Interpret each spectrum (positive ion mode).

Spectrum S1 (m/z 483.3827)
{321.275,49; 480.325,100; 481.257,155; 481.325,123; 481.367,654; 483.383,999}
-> Tentative composition C30H52NaO3+. Eluted at 8.0 min.

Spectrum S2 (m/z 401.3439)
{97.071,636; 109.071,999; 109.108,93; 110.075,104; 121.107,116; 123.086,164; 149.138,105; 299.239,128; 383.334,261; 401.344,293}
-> Likely formula C27H44O2 ([M+H]+, ion C27H45O2+). Much of the strong signal is not assigned to this ion. Eluted at 8.1 min.

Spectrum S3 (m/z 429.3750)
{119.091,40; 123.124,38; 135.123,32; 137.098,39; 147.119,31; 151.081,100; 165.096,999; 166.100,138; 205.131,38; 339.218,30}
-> The ion is C29H49O2+. This scan alone may not settle the call. Much of the strong signal is not assigned to this ion. Eluted at 7.3 min.

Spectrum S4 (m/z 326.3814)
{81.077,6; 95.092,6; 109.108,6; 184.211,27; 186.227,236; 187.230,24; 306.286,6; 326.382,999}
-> Tentative composition C22H48N+. This scan alone may not settle the call. Eluted at 7.3 min.

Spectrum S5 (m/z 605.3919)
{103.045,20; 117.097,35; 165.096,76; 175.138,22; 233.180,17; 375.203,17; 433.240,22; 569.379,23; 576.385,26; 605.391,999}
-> Formula: undetermined. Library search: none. Eluted at 7.6 min.

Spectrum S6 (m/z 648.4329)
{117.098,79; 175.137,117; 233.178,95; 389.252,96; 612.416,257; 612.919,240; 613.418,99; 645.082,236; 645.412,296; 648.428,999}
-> Neutral losses: 2 H2O to 612.416. Formula: undetermined. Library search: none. Eluted at 8.5 min.

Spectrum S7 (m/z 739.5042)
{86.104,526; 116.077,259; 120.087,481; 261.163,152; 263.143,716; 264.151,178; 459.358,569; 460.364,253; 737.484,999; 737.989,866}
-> The ion is C42H67N4O7+. This scan alone may not settle the call. Eluted at 7.7 min.

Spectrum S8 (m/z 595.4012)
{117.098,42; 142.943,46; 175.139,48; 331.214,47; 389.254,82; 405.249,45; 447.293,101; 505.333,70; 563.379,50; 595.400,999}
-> Neutral losses: CH4O to 563.379. Formula: undetermined. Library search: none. Eluted at 9.5 min.

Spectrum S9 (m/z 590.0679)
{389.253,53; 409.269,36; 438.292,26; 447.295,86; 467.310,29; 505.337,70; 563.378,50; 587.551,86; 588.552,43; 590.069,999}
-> Likely inorganic or metal-containing ion. This scan alone may not settle the call. (p = 0.77). Eluted at 10.0 min.

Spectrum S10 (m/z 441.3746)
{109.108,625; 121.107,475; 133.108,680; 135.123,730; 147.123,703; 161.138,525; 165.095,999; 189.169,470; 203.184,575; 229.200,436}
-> The ion is C30H49O2+. Much of the strong signal is not assigned to this ion. Eluted at 7.5 min.

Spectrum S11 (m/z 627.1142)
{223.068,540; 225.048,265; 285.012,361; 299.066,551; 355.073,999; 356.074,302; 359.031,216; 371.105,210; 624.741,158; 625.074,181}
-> Likely siloxane background ion. (p = 0.95). Eluted at 8.9 min.

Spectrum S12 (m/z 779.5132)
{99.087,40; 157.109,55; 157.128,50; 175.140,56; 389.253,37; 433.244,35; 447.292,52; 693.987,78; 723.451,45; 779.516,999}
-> Neutral losses: C4H8 to 723.451. Formula: undetermined. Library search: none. Eluted at 8.8 min.

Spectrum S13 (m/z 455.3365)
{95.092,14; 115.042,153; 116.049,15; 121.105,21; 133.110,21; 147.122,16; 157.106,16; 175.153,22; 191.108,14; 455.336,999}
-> Tentative composition C24H48NaO6+. This scan alone may not settle the call. Eluted at 7.2 min.

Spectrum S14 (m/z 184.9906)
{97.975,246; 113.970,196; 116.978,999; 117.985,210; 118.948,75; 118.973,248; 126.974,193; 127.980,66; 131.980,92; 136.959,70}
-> Likely inorganic or metal-containing ion. (p = 0.80). Eluted at 12.4 min.

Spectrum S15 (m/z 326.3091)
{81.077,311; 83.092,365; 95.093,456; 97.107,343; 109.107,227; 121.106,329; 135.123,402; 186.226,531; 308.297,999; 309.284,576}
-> Tentative composition C20H40NO2+. Eluted at 7.6 min.

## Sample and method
MS platform: impact
Method: LC-MS C18 positive ESI, maXis Impact
Run type: pooled QC
